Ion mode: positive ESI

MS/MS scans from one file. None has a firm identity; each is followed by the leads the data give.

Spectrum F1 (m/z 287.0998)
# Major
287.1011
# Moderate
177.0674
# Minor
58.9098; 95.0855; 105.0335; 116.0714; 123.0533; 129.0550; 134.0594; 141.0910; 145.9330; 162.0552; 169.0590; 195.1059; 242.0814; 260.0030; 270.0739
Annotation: Losses from the precursor: NH3 to 270.0739. Peaks explained: 270.0739 C13H13NNaO4+, 129.0550 C6H9O3+, 105.0335 C7H5O+. Best ion formula, uncertain: C13H16N2NaO4+. Estimated probability 0.86.

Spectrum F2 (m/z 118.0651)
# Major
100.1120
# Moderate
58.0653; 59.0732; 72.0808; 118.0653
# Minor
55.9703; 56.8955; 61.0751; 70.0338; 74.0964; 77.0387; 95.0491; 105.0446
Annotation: Composition C8H8N+; not identified further. Much of the strong signal is not assigned to this ion.

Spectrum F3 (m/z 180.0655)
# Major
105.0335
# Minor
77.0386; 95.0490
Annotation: Losses from the precursor: C2H5NO2 to 105.0335. Composition C9H10NO3+; not identified further. Estimated probability 1.00.
